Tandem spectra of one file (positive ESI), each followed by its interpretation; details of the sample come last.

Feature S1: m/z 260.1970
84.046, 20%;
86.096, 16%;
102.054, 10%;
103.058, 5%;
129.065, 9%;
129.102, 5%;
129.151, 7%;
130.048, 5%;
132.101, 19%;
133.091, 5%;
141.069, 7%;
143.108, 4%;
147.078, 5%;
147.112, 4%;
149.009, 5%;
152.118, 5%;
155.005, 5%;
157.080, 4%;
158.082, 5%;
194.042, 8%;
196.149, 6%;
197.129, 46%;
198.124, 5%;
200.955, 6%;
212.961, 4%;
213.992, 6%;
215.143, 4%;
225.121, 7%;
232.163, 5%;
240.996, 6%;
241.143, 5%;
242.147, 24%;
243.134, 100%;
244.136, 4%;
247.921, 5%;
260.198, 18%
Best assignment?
Tentative composition C12H26N3O3+. This spectrum alone may not be enough to confirm it. It comes off at 1.9 min.

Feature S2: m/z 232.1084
128.061, 5%;
128.951, 4%;
130.084, 11%;
132.094, 8%;
140.006, 7%;
143.057, 4%;
148.090, 5%;
153.965, 7%;
158.085, 10%;
158.965, 11%;
159.091, 100% C10H11N2+ loss of C2H3NO2;
160.095, 16%;
166.936, 4%;
175.019, 5%;
185.076, 6%;
187.118, 5%;
197.082, 4%;
198.077, 5%;
202.146, 6%;
215.083, 18%;
227.116, 5%;
232.107, 38% C12H14N3O2+ (precursor)
Annotation?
Ion C12H14N3O2+, likely [M+H]+ of C12H13N3O2; structure open. It comes off at 2.1 min.

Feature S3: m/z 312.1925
81.032, 4%;
88.036, 4%;
111.847, 3%;
113.964, 3%;
115.030, 5%;
116.069, 15%;
121.027, 3%;
121.089, 4%;
126.037, 3%;
135.033, 3%;
147.968, 6%;
169.133, 10% C9H17N2O+;
170.137, 3%;
182.083, 7%;
196.006, 4%;
197.129, 64% C10H17N2O2+;
198.130, 3%;
199.070, 4%;
202.985, 4%;
208.094, 3%;
213.123, 100% C10H17N2O3+ loss of C5H9NO;
214.124, 13%;
223.100, 4%;
233.069, 4%;
235.115, 3%;
236.136, 3%;
248.119, 3%;
253.129, 3%;
264.115, 3%;
272.028, 3%;
277.133, 3%;
293.119, 6%;
295.227, 4%;
310.089, 3%;
310.174, 6%;
312.189, 43% C15H26N3O4+ (precursor)
Annotation?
Likely Val-pro-pro, CC(C)C(N)C(=O)N1CCCC1C(=O)N1CCCC1C(=O)O or a close isomer (C15H25N3O4, [M+H]+). Class: Polypeptides. It comes off at 2.1 min.
Candidates for C15H25N3O4 [M+H]+, with the chance of each: Val-pro-pro, CC(C)C(N)C(=O)N1CCCC1C(=O)N1CCCC1C(=O)O: 0.30 | not listed: 0.70

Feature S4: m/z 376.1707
84.080, 12% C5H10N+;
86.094, 10%;
88.038, 9% C3H6NO2+;
93.069, 9% C7H9+;
126.056, 13%;
128.072, 9%;
130.017, 8%;
130.049, 18% C5H8NO3+;
148.063, 39% C8H8N2O+•;
153.039, 9% C4H9O6+;
156.099, 12%;
183.112, 8% C9H15N2O2+;
201.084, 8%;
201.123, 100% C9H17N2O3+;
204.102, 9% C12H14NO2+;
211.072, 9%;
213.104, 10%;
216.126, 8%;
228.136, 14%;
229.125, 24%;
231.050, 8% C9H11O7+;
231.093, 8%;
255.076, 9%;
259.095, 20% C13H13N3O3+•;
260.094, 7%;
261.143, 23% C11H21N2O5+;
291.046, 9%;
295.130, 10% C14H19N2O5+ loss of CH7NO3;
306.970, 8%;
311.138, 8%;
318.006, 10%;
334.126, 8% C12H20N3O8+ loss of C3H6;
337.020, 8%;
344.129, 9%;
358.159, 13% C15H24N3O7+ loss of H2O;
376.166, 11%
Annotation?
Ion C15H26N3O8+, likely [M+H]+ of C15H25N3O8; structure open. It comes off at 2.1 min.
Candidates for C15H25N3O8 [M+H]+, with the chance of each: Val-Glu-Glu, CC(C)C(N)C(=O)NC(CCC(=O)O)C(=O)NC(CCC(=O)O)C(=O)O: 0.22 | Asp-Ile-Glu, CCC(C)C(NC(=O)C(N)CC(=O)O)C(=O)NC(CCC(=O)O)C(=O)O: 0.10 | Asp-Leu-Glu, CC(C)CC(NC(=O)C(N)CC(=O)O)C(=O)NC(CCC(=O)O)C(=O)O: 0.09 | not listed: 0.59

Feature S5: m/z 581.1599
81.033, 32% C5H5O+;
136.060, 62% C4H10NO4+;
137.061, 10%;
152.057, 100% C5H6N5O+;
153.057, 22%;
153.104, 8%;
157.074, 8% C3H14N2O3P+;
161.058, 9%;
175.072, 8%;
216.080, 14%;
217.088, 12%;
243.063, 7%;
258.062, 7%;
268.125, 9%;
295.198, 8%;
304.155, 10%;
325.164, 8%;
332.079, 26%;
333.077, 10%;
343.972, 12%;
348.073, 22%;
360.139, 11%;
369.149, 11%;
388.122, 13%;
412.100, 10%;
430.102, 34%;
430.138, 13%;
431.119, 21%;
436.053, 9%;
446.108, 47%;
447.107, 19%;
476.060, 8%;
532.164, 12%;
564.174, 9%;
574.619, 8%;
578.337, 9%
Identity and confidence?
Ion C20H26N10O9P+, likely [M+H]+ of C20H25N10O9P; structure open. It comes off at 2.2 min.
Candidates for C20H25N10O9P [M+H]+, with the chance of each: Nc1nc2c(ncn2C2CC(O)C(COP(=O)(O)OC3CC(n4cnc5c(N)ncnc54)OC3CO)O2)c(=O)[nH]1: 0.24 | Nc1nc2c(ncn2C2OC(CO)CC2OP(=O)(O)OCC2OC(n3cnc4c(N)ncnc43)CC2O)c(=O)[nH]1: 0.08 | Nc1nc2c(ncn2C2CC(OP(=O)(O)OCC3OC(n4cnc5c(N)ncnc54)CC3O)C(CO)O2)c(=O)[nH]1: 0.06 | Nc1nc2c(ncn2C2CC(O)C(COP(=O)(O)OCC3OC(n4cnc5c(N)ncnc54)CC3O)O2)c(=O)[nH]1: 0.06 | Nc1ncc2ncn(C3CC(OP(=O)(O)OCC4OC(n5cnc6c(=O)[nH]c(N)nc65)CC4O)C(CO)O3)c2n1: 0.05 | not listed: 0.51

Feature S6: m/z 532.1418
81.033, 30% C5H5O+;
112.050, 100% C4H6N3O+;
113.054, 6%;
127.047, 4%;
136.060, 3%;
141.059, 4%;
147.113, 4% C6H15N2O2+;
152.047, 4%;
159.092, 3%;
172.065, 3%;
179.011, 6%;
182.084, 3%;
207.077, 6%;
208.027, 3%;
209.093, 3%;
214.091, 4% C6H16NO7+;
226.127, 4%;
228.142, 4%;
238.105, 5% C6H17N5O3P+;
274.943, 3%;
278.165, 4%;
290.136, 3%;
309.059, 4%;
323.067, 22%;
332.064, 3%;
333.110, 6%;
404.023, 3%;
433.242, 3%;
434.104, 6% C14H21N5O9P+ loss of C5H6O2;
437.146, 3%;
442.504, 4%;
478.498, 3%;
483.556, 3%;
488.217, 3%;
512.232, 3%;
530.185, 4%
What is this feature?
Tentative composition C19H27N5O11P+. It comes off at 2.2 min.
Candidates for C19H26N5O11P [M+H]+, with the chance of each: Cc1cn(C2CC(OP(=O)(O)OCC3OC(n4ccc(N)nc4=O)CC3O)C(CO)O2)c(=O)[nH]c1=O: 0.39 | Cc1cn(C2CC(O)C(COP(=O)(O)OC3CC(n4ccc(N)nc4=O)OC3CO)O2)c(=O)[nH]c1=O: 0.08 | not listed: 0.53

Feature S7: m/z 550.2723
102.058, 9%;
110.068, 8%;
126.056, 33%;
127.059, 13%;
139.060, 13% C4H11O5+;
141.102, 8% C7H13N2O+;
156.132, 10%;
183.110, 21%;
200.140, 100% C9H18N3O2+;
204.087, 22%;
219.005, 8%;
228.134, 74% C10H18N3O3+;
229.141, 11%;
233.150, 24% C10H21N2O4+;
236.103, 8% C11H14N3O3+;
241.086, 9% C15H13O3+;
246.143, 9% C10H20N3O4+;
249.111, 8% C14H17O4+;
271.122, 10% C19H15N2+;
283.087, 16%;
310.125, 8%;
311.185, 8% C17H27O5+;
312.150, 9% C9H22N5O7+;
313.139, 17% C14H21N2O6+;
330.165, 18% C14H24N3O6+;
331.146, 9% C9H23N4O9+;
336.132, 10%;
347.191, 79% C14H27N4O6+;
348.207, 14%;
431.220, 8% C16H35N2O11+;
478.197, 8%;
495.226, 9%;
532.264, 25% C22H38N5O10+ loss of H2O;
539.315, 8%;
548.021, 9%;
550.268, 52% C22H40N5O11+ (precursor)
Identity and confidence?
Tentative composition C22H40N5O11+. It comes off at 2.2 min.

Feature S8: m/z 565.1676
81.033, 16% C5H5O+;
82.037, 4%;
112.050, 11% C4H6N3O+;
132.081, 5% C9H10N+;
136.061, 100% C5H6N5+;
137.065, 15%;
161.052, 4%;
181.070, 6%;
184.045, 4%;
192.081, 5%;
208.048, 6%;
216.085, 7%;
226.115, 4%;
227.999, 5%;
234.099, 6%;
239.920, 4%;
253.068, 4%;
258.040, 4%;
259.031, 6%;
260.088, 4%;
269.786, 5%;
280.093, 6%;
330.103, 5%;
332.076, 51%;
335.084, 4%;
406.093, 5%;
407.134, 5%;
412.092, 7%;
417.479, 6%;
420.122, 6%;
430.113, 37%;
431.081, 6%;
431.135, 5%;
544.263, 6%;
563.284, 5%;
565.172, 15% C20H26N10O8P+ (precursor)
Identity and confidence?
Ion C20H26N10O8P+, likely [M+H]+ of C20H25N10O8P; structure open. Class: Purine nucleotides. It comes off at 2.3 min.
Candidates for C20H25N10O8P [M+H]+, with the chance of each: dApdA, Nc1ncnc2c1ncn2C1CC(O)C(COP(=O)(O)OC2CC(n3cnc4c(N)ncnc43)OC2CO)O1: 0.22 | Nc1ncnc2c1ncn2C1CC(O)C(COP(=O)(O)OCC2OC(n3cnc4c(N)ncnc43)CC2O)O1: 0.14 | Nc1ncnc2c1ncn2C1CC(O)C(COP(=O)(O)OC2CC(CO)OC2n2cnc3c(N)ncnc32)O1: 0.11 | Cc1cn(C2CC(N=[N+]=[N-])C(COP(=O)(O)OCC3CCC(n4cnc5c(N)ncnc54)O3)O2)c(=O)[nH]c1=O: 0.04 | Nc1ncnc2c1ncn2C1CC(OP(=O)(O)C(O)C2OC(n3cnc4c(N)ncnc43)CC2O)C(CO)O1: 0.03 | not listed: 0.46

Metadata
Organism or sample type: Homo sapiens
MS platform: maXis impact HD
Method: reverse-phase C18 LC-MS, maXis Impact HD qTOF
Material: stool (fecal swab)
Extract: 90% ethanol-water
Study: American Gut Phase 1 - Metabolomics
Keywords: human, stool, fecal, metabolome
Accession: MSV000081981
